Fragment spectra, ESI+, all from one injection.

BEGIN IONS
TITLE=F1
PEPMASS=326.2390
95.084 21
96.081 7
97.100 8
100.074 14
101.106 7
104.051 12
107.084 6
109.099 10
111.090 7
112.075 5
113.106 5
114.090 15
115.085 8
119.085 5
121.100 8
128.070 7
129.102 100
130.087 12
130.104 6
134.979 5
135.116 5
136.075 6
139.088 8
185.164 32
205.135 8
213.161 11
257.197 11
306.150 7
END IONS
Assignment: By mass alone: 115.085 C5H11N2O+, 113.106 C6H13N2+, 101.106 C5H13N2+, 97.100 C7H13+, 96.081 C6H10N+. Observed at 392 s.

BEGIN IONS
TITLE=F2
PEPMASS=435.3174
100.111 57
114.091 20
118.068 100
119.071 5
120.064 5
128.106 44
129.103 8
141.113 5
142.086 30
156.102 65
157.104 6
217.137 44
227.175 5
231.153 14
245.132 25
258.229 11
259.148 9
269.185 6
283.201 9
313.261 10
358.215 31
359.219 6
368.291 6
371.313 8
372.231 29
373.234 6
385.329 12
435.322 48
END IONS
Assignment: By mass alone: 129.103 C6H13N2O+, 100.111 C6H14N+. Observed at 404 s.

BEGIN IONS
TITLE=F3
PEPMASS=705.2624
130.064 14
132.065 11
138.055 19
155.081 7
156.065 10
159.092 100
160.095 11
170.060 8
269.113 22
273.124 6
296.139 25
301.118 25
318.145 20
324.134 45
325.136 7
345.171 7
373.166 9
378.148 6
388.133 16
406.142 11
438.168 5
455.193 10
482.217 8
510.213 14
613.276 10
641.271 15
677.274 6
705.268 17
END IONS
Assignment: C35H41N6O8S+; most likely C35H40N6O8S as [M+H]+. No structure assigned. Confidence 0.85. Observed at 393 s.
Peak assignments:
130.064 C9H8N+
132.065 C5H10NO3+
138.055 C7H8NO2+
155.081 C7H11N2O2+
156.065 C7H10NO3+
159.092 C10H11N2+
677.274 C34H41N6O7S+
705.268 C35H41N6O8S+ precursor

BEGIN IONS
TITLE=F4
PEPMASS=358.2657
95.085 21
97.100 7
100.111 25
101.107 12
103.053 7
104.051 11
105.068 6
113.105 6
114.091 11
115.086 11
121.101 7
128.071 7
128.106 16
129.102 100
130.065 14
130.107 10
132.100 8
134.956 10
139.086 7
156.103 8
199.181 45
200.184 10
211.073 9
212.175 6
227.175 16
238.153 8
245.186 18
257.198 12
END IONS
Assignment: C18H36N3O4+; most likely C18H35N3O4 as [M+H]+. No structure assigned. A better scan would help confirm this. Confidence 0.87. Observed at 400 s.
Peak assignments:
95.085 C7H11+
97.100 C7H13+
100.111 C6H14N+
101.107 C5H13N2+
103.053 C8H7+
105.068 C8H9+
113.105 C6H13N2+
114.091 C6H12NO+
115.086 C5H11N2O+
121.101 C9H13+
128.071 C6H10NO2+
128.106 C7H14NO+
129.102 C6H13N2O+
130.065 C9H8N+
132.100 C6H14NO2+
139.086 C7H11N2O+
199.181 C11H23N2O+
212.175 C11H22N3O+
227.175 C12H23N2O2+
257.198 C17H25N2+
Chance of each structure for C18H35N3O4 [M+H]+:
14% Leu-leu-leu, CC(C)CC(N)C(=O)NC(CC(C)C)C(=O)NC(CC(C)C)C(=O)O
3% Ile-Ile-Ile, CCC(C)C(N)C(=O)NC(C(=O)NC(C(=O)O)C(C)CC)C(C)CC
83% other

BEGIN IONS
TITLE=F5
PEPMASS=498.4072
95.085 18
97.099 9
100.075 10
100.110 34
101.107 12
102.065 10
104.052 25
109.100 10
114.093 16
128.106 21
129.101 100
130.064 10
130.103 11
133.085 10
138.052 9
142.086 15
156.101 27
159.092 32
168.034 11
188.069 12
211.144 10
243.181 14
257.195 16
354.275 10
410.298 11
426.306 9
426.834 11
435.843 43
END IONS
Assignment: By mass alone: 101.107 C5H13N2+, 100.110 C6H14N+, 97.099 C7H13+. Observed at 394 s.

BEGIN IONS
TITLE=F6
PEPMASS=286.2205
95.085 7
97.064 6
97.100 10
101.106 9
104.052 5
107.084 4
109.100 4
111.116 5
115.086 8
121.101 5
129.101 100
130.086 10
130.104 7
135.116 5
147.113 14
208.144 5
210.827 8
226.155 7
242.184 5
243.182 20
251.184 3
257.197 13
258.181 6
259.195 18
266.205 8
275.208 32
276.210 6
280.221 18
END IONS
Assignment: By mass alone: 115.086 C5H11N2O+, 101.106 C5H13N2+, 97.100 C7H13+. Observed at 397 s.

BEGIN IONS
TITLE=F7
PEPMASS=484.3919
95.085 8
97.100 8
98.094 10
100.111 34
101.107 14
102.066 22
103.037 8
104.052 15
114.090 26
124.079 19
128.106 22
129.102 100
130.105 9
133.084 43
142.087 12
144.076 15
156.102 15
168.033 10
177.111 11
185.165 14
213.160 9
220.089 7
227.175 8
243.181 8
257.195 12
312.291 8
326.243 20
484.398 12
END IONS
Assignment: By mass alone: 103.037 C4H7O3+, 101.107 C5H13N2+, 100.111 C6H14N+, 97.100 C7H13+. Observed at 388 s.

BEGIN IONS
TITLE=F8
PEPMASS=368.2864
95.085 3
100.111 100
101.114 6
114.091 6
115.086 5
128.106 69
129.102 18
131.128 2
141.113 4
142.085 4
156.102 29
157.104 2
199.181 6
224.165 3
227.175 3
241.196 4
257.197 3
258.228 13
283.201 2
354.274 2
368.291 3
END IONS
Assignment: Formula candidates: C20H38N3O3+ 0.15. By mass alone: 100.111 C6H14N+. Observed at 381 s.

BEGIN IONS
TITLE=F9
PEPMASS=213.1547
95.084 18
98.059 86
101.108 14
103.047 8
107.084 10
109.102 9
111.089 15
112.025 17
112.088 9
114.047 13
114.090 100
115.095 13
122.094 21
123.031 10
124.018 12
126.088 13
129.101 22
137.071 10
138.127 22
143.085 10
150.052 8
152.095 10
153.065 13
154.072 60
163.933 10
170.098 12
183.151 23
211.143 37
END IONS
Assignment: Not annotated. Observed at 403 s.

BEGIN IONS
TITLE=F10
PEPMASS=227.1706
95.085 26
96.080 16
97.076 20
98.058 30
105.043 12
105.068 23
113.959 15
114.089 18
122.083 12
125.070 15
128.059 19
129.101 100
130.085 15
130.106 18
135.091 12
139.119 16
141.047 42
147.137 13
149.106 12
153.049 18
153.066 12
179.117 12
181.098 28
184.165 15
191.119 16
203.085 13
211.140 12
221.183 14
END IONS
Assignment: Mass differences fit HNCO to 184.165. By mass alone: 147.137 C8H19O2+. Observed at 401 s.

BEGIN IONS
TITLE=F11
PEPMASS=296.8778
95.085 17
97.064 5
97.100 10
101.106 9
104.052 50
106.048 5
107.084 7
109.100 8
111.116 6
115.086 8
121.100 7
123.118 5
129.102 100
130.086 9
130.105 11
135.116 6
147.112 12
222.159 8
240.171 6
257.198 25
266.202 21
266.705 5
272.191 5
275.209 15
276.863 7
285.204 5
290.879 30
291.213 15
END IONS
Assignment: No annotation. Observed at 387 s.

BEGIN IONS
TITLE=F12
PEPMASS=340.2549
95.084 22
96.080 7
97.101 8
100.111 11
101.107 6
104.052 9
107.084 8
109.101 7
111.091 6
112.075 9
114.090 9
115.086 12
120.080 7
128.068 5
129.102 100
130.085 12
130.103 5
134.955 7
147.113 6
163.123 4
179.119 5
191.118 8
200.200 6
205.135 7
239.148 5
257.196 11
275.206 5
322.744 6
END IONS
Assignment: By mass alone: 115.086 C5H11N2O+, 101.107 C5H13N2+, 100.111 C6H14N+, 97.101 C7H13+. Observed at 395 s.

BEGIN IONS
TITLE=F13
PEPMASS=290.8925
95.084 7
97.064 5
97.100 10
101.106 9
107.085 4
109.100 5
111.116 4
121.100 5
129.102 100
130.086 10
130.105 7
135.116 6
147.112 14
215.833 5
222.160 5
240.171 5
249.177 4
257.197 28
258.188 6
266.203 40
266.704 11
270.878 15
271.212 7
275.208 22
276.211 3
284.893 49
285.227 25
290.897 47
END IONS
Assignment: Not annotated. Observed at 394 s.

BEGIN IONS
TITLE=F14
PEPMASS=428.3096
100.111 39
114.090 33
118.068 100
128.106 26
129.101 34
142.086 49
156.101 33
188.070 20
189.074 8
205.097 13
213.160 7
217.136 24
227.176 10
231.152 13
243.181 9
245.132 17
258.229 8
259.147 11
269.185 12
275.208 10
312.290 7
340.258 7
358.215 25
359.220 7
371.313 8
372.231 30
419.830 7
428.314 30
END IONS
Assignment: By mass alone: 100.111 C6H14N+. Observed at 393 s.

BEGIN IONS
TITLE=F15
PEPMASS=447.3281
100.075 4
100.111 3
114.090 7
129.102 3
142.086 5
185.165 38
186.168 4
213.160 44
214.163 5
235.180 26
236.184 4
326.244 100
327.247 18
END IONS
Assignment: C25H43N4O3+; most likely C25H42N4O3 as [M+H]+. No structure assigned. Confidence 0.89. Observed at 392 s.
Peak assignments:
100.075 C5H10NO+
114.090 C6H12NO+
142.086 C7H12NO2+
185.165 C10H21N2O+
213.160 C11H21N2O2+
235.180 C14H23N2O+
Chance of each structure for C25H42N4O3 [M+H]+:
45% CNC(C(=O)NC(C(=O)N(C)C(C(=O)NCCc1ccccc1)C(C)C)C(C)C)C(C)C
5% CC(C)C(N)C(=O)N(C)C(C(=O)N(C)C(C(=O)NCCc1ccccc1)C(C)C)C(C)C (in silico)
50% other

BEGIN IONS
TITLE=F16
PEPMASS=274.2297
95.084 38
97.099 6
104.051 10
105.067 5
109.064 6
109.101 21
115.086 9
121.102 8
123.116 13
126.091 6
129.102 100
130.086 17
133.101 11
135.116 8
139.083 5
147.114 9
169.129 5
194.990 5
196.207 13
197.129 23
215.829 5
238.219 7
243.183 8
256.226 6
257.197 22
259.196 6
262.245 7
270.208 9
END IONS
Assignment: By mass alone: 121.102 C9H13+, 97.099 C7H13+. Observed at 409 s.

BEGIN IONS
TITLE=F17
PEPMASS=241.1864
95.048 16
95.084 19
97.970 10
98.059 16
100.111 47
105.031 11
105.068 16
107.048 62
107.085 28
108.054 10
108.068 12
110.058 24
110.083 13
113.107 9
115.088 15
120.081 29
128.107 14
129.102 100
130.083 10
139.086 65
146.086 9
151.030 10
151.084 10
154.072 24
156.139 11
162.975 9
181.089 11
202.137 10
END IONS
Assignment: By mass alone: 100.111 C6H14N+. Observed at 382 s.

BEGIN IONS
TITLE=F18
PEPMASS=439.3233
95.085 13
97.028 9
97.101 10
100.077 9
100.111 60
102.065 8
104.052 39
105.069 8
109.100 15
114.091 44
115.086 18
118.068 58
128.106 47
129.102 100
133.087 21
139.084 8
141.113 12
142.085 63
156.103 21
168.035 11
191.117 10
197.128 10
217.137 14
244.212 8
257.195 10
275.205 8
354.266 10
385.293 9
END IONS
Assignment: By mass alone: 115.086 C5H11N2O+, 100.111 C6H14N+, 97.101 C7H13+. Observed at 380 s.

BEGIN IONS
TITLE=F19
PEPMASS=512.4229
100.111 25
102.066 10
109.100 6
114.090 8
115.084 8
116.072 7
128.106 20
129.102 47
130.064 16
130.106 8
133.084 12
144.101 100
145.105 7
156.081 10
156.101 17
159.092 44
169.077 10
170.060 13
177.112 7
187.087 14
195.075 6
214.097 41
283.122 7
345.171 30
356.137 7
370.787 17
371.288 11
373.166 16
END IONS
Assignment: By mass alone: 115.084 C5H11N2O+, 100.111 C6H14N+. Observed at 408 s.

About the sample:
Species: Photorhabdus or Xenorhabdus
MS platform: impact
Preparation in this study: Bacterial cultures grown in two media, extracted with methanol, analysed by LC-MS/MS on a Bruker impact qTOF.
Method: Bruker impact qTOF LC-MS/MS
Material: bacterial culture extract
Extract: methanol
Title: PhotoXeno Thai screen
